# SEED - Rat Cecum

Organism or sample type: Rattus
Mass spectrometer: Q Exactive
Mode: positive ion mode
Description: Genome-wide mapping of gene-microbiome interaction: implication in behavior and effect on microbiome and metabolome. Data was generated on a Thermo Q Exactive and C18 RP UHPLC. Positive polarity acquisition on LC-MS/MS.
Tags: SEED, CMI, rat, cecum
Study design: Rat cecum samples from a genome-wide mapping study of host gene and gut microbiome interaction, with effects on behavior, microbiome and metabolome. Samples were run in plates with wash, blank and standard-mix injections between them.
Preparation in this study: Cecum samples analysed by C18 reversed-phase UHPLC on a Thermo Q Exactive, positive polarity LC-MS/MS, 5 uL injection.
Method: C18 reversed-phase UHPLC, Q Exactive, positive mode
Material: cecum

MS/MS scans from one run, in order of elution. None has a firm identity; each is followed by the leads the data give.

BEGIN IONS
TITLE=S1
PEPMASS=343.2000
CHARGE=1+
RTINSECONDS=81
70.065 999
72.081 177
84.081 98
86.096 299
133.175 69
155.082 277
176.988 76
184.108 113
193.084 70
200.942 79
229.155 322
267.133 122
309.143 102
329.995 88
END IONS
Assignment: By mass alone: 155.082 C7H11N2O2+, 86.096 C5H12N+, 84.081 C5H10N+, 72.081 C4H10N+, 70.065 C4H8N+. Often a marker: 86.096 (leucine or isoleucine immonium), 70.065 (proline immonium); isomers are possible.

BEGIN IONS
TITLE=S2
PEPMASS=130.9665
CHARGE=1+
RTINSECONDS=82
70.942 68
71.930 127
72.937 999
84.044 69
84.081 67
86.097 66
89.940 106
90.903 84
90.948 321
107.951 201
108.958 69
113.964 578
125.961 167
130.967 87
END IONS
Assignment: Reads as inorganic or metal-containing ion.

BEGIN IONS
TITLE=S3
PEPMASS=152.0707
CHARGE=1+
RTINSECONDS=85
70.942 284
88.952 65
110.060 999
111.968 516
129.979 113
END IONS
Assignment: Likely Acetaminophen, CC(=O)Nc1ccc(O)cc1 (C8H9NO2, [M+H]+).
Annotated peaks: 110.060 C6H8NO+ (loss of C2H2O)
Candidates for C8H9NO2 [M+H]+, with the chance of each: Acetaminophen, CC(=O)Nc1ccc(O)cc1 (74%); 2-Acetamidophenol, CC(=O)Nc1ccccc1O (5%); not listed (21%)

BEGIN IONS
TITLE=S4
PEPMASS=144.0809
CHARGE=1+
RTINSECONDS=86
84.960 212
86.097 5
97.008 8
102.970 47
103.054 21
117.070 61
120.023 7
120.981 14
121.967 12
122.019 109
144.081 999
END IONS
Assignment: Reads as inorganic or metal-containing ion. A better scan would help confirm this.

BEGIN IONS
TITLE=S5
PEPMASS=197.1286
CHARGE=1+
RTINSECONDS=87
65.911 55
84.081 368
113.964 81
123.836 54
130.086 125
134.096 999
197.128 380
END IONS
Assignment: Likely alpha-Amino-1H-pyrrole-1-hexanoic acid, NC(CCCCn1cccc1)C(=O)O (C10H16N2O2, [M+H]+). Class: Carboxylic acids and derivatives.
Annotated peaks: 197.128 C10H17N2O2+ (precursor); 134.096 C9H12N+ (loss of CH5NO2); 130.086 C6H12NO2+ (piece *CCCCC(N)C(=O)O); 84.081 C5H10N+
Candidates for C10H16N2O2 [M+H]+, with the chance of each: alpha-Amino-1H-pyrrole-1-hexanoic acid, NC(CCCCn1cccc1)C(=O)O (71%); not listed (29%)

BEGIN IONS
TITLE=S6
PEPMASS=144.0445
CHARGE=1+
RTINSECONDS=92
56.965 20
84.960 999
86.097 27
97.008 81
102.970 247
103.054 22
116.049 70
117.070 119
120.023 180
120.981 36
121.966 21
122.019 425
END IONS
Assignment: Ion formula C9H6NO+; adduct and structure open. This ion alone may not settle the call. Much of the strong signal is not assigned to this ion.

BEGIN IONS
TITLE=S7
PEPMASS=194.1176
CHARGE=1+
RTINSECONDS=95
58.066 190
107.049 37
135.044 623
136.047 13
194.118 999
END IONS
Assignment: [M]+ of C11H16NO2; best candidate, uncertain: (4-carboxyphenyl)methyl-trimethylazanium, C[N+](C)(C)Cc1ccc(C(=O)O)cc1.
Annotated peaks: 194.118 C11H16NO2+ (precursor); 135.044 C8H7O2+ (loss of C3H9N); 107.049 C7H7O+ (loss of C4H9NO); 58.066 C3H8N+
Candidates for C11H16NO2 [M]+, with the chance of each: (4-carboxyphenyl)methyl-trimethylazanium, C[N+](C)(C)Cc1ccc(C(=O)O)cc1 (58%); (3-carboxyphenyl)methyl-trimethylazanium, C[N+](C)(C)Cc1cccc(C(=O)O)c1 (6%); not listed (36%)

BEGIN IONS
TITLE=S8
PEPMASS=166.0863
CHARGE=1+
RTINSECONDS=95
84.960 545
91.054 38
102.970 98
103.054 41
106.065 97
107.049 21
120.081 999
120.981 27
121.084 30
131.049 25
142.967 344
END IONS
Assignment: Likely Phenylalanine, NC(Cc1ccccc1)C(=O)O (C9H11NO2, [M+H]+). Class: Carboxylic acids and derivatives.
Annotated peaks: 120.081 C8H10N+ phenylalanine immonium; 106.065 C7H8N+ (loss of C2H4O2); 103.054 C8H7+ (loss of CH5NO2)
Candidates for C9H11NO2 [M+H]+, with the chance of each: Phenylalanine, NC(Cc1ccccc1)C(=O)O (85%); not listed (15%)

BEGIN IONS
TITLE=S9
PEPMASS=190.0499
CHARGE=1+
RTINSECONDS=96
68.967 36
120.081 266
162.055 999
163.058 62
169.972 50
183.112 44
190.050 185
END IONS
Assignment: Ion C10H8NO3+, likely [M+H]+ of C10H7NO3; structure open. A better scan would help confirm this.
Annotated peaks: 190.050 C10H8NO3+ (precursor); 162.055 C9H8NO2+ (loss of CO)
Candidates for C10H7NO3 [M+H]+, with the chance of each: Kynurenic acid, O=C(O)c1cc(=O)c2ccccc2[nH]1 (44%); (8-hydroxyquinolin-2-yl) formate, O=COc1ccc2cccc(O)c2n1 (4%); not listed (52%)

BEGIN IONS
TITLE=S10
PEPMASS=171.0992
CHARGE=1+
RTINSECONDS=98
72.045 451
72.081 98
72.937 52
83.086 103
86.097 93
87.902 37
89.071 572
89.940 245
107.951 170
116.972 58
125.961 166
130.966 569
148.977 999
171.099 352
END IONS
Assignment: Unassigned.

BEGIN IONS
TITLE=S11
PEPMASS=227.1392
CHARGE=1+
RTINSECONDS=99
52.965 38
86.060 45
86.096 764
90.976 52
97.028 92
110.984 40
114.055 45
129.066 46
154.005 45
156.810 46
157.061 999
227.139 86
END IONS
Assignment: [M+H]+ of C11H18N2O3; best candidate, uncertain: pentobarbital, CCCC(C)C1(CC)C(=O)NC(=O)NC1=O.
Annotated peaks: 227.139 C11H19N2O3+ (precursor); 157.061 C6H9N2O3+ (loss of C5H10); 129.066 C5H9N2O2+ (loss of C6H10O); 114.055 C5H8NO2+; 97.028 C5H5O2+; 86.096 C5H12N+; 86.060 C4H8NO+
Candidates for C11H18N2O3 [M+H]+, with the chance of each: pentobarbital, CCCC(C)C1(CC)C(=O)NC(=O)NC1=O (58%); Amobarbital, CCC1(CCC(C)C)C(=O)N=C(O)NC1=O (14%); 5-ethyl-5-pentan-3-yl-1,3-diazinane-2,4,6-trione, CCC(CC)C1(CC)C(=O)NC(=O)NC1=O (8%); not listed (20%)

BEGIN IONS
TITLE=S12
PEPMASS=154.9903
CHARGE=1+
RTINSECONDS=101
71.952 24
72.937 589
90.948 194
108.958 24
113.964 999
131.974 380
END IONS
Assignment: Reads as inorganic or metal-containing ion.

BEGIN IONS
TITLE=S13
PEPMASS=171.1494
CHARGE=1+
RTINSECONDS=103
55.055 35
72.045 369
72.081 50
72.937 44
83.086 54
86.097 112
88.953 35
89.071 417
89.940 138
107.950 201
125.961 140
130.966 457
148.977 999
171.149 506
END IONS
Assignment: Best ion formula, uncertain: C9H19N2O+. Much of the strong signal is not assigned to this ion.

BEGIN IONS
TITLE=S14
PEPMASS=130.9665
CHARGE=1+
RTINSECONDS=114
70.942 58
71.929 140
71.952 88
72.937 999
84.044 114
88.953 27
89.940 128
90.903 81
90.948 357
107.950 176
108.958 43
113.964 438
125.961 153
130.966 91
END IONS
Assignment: Reads as inorganic or metal-containing ion.

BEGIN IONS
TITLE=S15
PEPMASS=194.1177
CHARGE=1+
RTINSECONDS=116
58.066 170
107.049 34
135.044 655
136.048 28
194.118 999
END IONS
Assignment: [M]+ of C11H16NO2; best candidate, uncertain: (4-carboxyphenyl)methyl-trimethylazanium, C[N+](C)(C)Cc1ccc(C(=O)O)cc1.
Annotated peaks: 194.118 C11H16NO2+ (precursor); 135.044 C8H7O2+ (loss of C3H9N); 107.049 C7H7O+ (loss of C4H9NO); 58.066 C3H8N+
Candidates for C11H16NO2 [M]+, with the chance of each: (4-carboxyphenyl)methyl-trimethylazanium, C[N+](C)(C)Cc1ccc(C(=O)O)cc1 (58%); (3-carboxyphenyl)methyl-trimethylazanium, C[N+](C)(C)Cc1cccc(C(=O)O)c1 (6%); not listed (36%)

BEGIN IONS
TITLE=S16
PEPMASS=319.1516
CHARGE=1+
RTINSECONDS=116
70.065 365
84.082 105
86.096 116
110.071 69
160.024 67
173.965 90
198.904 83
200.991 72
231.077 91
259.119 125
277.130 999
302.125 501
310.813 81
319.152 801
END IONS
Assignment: Best ion formula, uncertain: C14H19N6O3+. A better scan would help confirm this.
Annotated peaks: 319.152 C14H19N6O3+ (precursor); 302.125 C14H16N5O3+ (loss of NH3); 277.130 C13H17N4O3+ (loss of CH2N2); 259.119 C13H15N4O2+ (loss of CH4N2O); 231.077 C12H11N2O3+ (loss of C2H8N4); 110.071 C5H8N3+; 86.096 C5H12N+; 84.082 C5H10N+; 70.065 C4H8N+

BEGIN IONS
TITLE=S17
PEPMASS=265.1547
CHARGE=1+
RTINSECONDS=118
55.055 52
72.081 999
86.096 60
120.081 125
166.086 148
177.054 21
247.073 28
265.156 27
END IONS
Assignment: [M+H]+ of C14H20N2O3; probably Valylphenylalanine, CC(C)C(N)C(=O)NC(Cc1ccccc1)C(=O)O or a near isomer. Class: Carboxylic acids and derivatives.
Annotated peaks: 265.156 C14H21N2O3+ (precursor); 166.086 C9H12NO2+ (loss of C5H9NO); 120.081 C8H10N+; 86.096 C5H12N+; 72.081 C4H10N+; 55.055 C4H7+
Candidates for C14H20N2O3 [M+H]+, with the chance of each: Valylphenylalanine, CC(C)C(N)C(=O)NC(Cc1ccccc1)C(=O)O (77%); not listed (23%)

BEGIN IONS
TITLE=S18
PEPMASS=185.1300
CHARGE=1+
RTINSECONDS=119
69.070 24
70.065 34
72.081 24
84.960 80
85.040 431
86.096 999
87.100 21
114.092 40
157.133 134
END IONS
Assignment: By mass alone: 86.096 C5H12N+, 85.040 C3H5N2O+. Often a marker: 86.096 (leucine or isoleucine immonium); isomers are possible.

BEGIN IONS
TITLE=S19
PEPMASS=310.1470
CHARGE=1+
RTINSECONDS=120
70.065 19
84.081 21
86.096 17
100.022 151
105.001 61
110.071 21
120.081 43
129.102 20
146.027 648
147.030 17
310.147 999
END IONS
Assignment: Best ion formula, uncertain: C16H24NO3S+. A better scan would help confirm this.
Annotated peaks: 310.147 C16H24NO3S+ (precursor); 146.027 C5H8NO2S+; 120.081 C8H10N+; 105.001 C3H5O2S+; 100.022 C4H6NS+
Candidates for C16H23NO3S [M+H]+, with the chance of each: CCC(C)(C)c1ccc(OCC2NC(C(=O)O)CS2)cc1 (24%); Cc1ccc(C(C)(C)C)c(OCC2NC(C(=O)O)CS2)c1 (7%); not listed (69%)

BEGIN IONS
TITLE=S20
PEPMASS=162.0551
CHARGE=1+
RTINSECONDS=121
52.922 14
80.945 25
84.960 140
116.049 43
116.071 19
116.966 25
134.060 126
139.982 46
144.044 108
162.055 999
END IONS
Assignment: Ion C9H8NO2+, likely [M+H]+ of C9H7NO2; structure open.
Annotated peaks: 162.055 C9H8NO2+ (precursor); 144.044 C9H6NO+ (loss of H2O); 134.060 C8H8NO+ (loss of CO); 116.049 C8H6N+ (loss of CH2O2)
Candidates for C9H7NO2 [M+H]+, with the chance of each: 2,4-Quinolinediol, Oc1cc(O)c2ccccc2n1 (13%); 2,3-dihydroisoquinoline-1,4-dione, O=C1CNC(=O)c2ccccc21 (4%); quinoline-2,6-diol, Oc1ccc2nc(O)ccc2c1 (3%); 1,2-dihydroisoquinoline-3,4-dione, O=C1NCc2ccccc2C1=O (3%); not listed (77%)

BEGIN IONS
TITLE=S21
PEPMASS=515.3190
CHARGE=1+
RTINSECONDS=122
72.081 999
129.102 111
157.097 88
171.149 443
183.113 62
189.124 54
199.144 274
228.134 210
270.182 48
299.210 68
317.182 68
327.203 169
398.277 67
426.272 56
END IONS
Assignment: Ion C23H43N6O7+, likely [M+H]+ of C23H42N6O7; structure open. Class: Carboxylic acids and derivatives.
Annotated peaks: 426.272 C20H36N5O5+ (loss of C3H7NO2); 398.277 C19H36N5O4+; 327.203 C15H27N4O4+; 317.182 C13H25N4O5+; 270.182 C13H24N3O3+; 228.134 C10H18N3O3+; 199.144 C10H19N2O2+; 189.124 C8H17N2O3+; 183.113 C9H15N2O2+; 171.149 C9H19N2O+; 157.097 C7H13N2O2+; 129.102 C6H13N2O+; 72.081 C4H10N+
Candidates for C23H42N6O7 [M+H]+, with the chance of each: CC(NC(=O)C(NC(=O)C(C)NC(=O)CNC(=O)C(NC(=O)C(N)C(C)C)C(C)C)C(C)C)C(=O)O (in silico) (13%); not listed (87%)

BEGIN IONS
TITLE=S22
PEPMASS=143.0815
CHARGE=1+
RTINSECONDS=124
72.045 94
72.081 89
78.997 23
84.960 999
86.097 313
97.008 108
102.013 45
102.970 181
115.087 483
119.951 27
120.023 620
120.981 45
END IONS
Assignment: Best ion formula, uncertain: C6H11N2O2+. Much of the strong signal is not assigned to this ion.

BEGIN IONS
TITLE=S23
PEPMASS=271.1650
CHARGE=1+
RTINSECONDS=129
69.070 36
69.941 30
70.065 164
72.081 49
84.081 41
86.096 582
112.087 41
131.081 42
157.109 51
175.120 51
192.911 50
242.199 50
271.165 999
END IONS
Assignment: Best ion formula, uncertain: C13H23N2O4+. A better scan would help confirm this.
Annotated peaks: 271.165 C13H23N2O4+ (precursor); 131.081 C5H11N2O2+; 86.096 C5H12N+; 84.081 C5H10N+; 72.081 C4H10N+; 70.065 C4H8N+; 69.070 C5H9+

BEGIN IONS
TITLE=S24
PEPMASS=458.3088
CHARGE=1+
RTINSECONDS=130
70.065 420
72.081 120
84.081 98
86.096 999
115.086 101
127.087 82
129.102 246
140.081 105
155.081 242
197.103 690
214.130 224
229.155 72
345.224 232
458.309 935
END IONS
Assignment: Ion C20H40N7O5+, likely [M+H]+ of C20H39N7O5; structure open.
Annotated peaks: 458.309 C20H40N7O5+ (precursor); 345.224 C14H29N6O4+; 229.155 C11H21N2O3+; 214.130 C8H16N5O2+; 197.103 C8H13N4O2+; 155.081 C7H11N2O2+; 140.081 C6H10N3O+; 129.102 C6H13N2O+; 127.087 C6H11N2O+; 115.086 C5H11N2O+; 86.096 C5H12N+; 84.081 C5H10N+; 72.081 C4H10N+; 70.065 C4H8N+

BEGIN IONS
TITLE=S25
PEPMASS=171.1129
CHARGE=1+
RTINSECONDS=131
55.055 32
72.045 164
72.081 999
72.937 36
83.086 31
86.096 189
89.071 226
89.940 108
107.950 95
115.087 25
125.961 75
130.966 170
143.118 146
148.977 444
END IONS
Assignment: Ion C8H15N2O2+, likely [M+H]+ of C8H14N2O2; structure open.
Annotated peaks: 143.118 C7H15N2O+ (loss of CO); 89.071 C3H9N2O+ (loss of C5H6O); 86.096 C5H12N+ (loss of C3H3NO2); 72.081 C4H10N+ (loss of C4H5NO2); 72.045 C3H6NO+ (loss of C5H9NO)
Candidates for C8H14N2O2 [M+H]+, with the chance of each: 2-methyl-5-propan-2-yl-2,5-dihydropyrazine-3,6-diol, CC1N=C(O)C(C(C)C)N=C1O (10%); 3-(2-methylpropyl)piperazine-2,5-dione, CC(C)CC1NC(=O)CNC1=O (4%); not listed (86%)

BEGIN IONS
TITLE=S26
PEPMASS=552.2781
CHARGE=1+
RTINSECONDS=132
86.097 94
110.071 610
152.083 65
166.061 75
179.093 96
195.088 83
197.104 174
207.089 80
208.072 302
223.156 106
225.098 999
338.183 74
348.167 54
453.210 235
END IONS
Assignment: Best ion formula, uncertain: C24H38N7O8+. Class: Polypeptides.
Annotated peaks: 453.210 C19H29N6O7+ (loss of C5H9NO); 348.167 C16H22N5O4+; 225.098 C9H13N4O3+; 223.156 C11H19N4O+; 208.072 C9H10N3O3+; 197.104 C8H13N4O2+; 195.088 C8H11N4O2+; 179.093 C8H11N4O+; 166.061 C7H8N3O2+; 110.071 C5H8N3+; 86.097 C5H12N+

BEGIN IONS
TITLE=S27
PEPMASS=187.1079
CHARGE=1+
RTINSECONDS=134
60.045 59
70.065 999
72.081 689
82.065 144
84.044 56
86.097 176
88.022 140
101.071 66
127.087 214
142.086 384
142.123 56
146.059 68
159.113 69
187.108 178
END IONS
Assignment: Ion C8H15N2O3+, likely [M+H]+ of C8H14N2O3; structure open.
Annotated peaks: 187.108 C8H15N2O3+ (precursor); 159.113 C7H15N2O2+ (loss of CO); 142.086 C7H12NO2+ (loss of CH3NO); 127.087 C6H11N2O+ (loss of C2H4O2); 101.071 C4H9N2O+ (loss of C4H6O2); 86.097 C5H12N+; 84.044 C4H6NO+; 82.065 C5H8N+; 72.081 C4H10N+; 70.065 C4H8N+; 60.045 C2H6NO+
Candidates for C8H14N2O3 [M+H]+, with the chance of each: H-pro-ala-oh, CC(NC(=O)C1CCCN1)C(=O)O (33%); 3-(hydroxymethyl)-6-propan-2-ylpiperazine-2,5-dione, CC(C)C1NC(=O)C(CO)NC1=O (3%); not listed (64%)

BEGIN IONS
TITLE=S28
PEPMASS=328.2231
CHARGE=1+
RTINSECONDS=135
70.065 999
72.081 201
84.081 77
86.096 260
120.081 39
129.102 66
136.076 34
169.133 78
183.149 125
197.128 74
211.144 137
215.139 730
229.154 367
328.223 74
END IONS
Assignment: Tentatively CCC(C)C(NC(=O)C1CCCN1C(=O)C(N)C(C)C)C(=O)O or a related isomer (C16H29N3O4, [M+H]+).
Annotated peaks: 328.223 C16H30N3O4+ (precursor); 229.154 C11H21N2O3+ (loss of C5H9NO); 215.139 C10H19N2O3+; 211.144 C11H19N2O2+; 197.128 C10H17N2O2+; 183.149 C10H19N2O+; 169.133 C9H17N2O+; 129.102 C6H13N2O+; 86.096 C5H12N+; 84.081 C5H10N+; 72.081 C4H10N+; 70.065 C4H8N+
Candidates for C16H29N3O4 [M+H]+, with the chance of each: Ile-Pro-Val, CCC(C)C(N)C(=O)N1CCCC1C(=O)NC(C(=O)O)C(C)C (28%); Leu-Pro-Val, CC(C)CC(N)C(=O)N1CCCC1C(=O)NC(C(=O)O)C(C)C (10%); CCC(C)C(NC(=O)C1CCCN1C(=O)C(N)C(C)C)C(=O)O (3%); not listed (59%)

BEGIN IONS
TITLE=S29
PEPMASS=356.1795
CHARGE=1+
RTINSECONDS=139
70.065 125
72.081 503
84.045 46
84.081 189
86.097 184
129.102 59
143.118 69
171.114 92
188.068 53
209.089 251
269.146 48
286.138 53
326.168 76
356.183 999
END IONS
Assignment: By mass alone: 143.118 C7H15N2O+, 129.102 C6H13N2O+, 86.097 C5H12N+, 84.081 C5H10N+, 84.045 C4H6NO+, 72.081 C4H10N+, 70.065 C4H8N+. Often a marker: 86.097 (leucine or isoleucine immonium), 84.081 (lysine or pipecolate immonium), 70.065 (proline immonium); isomers are possible.
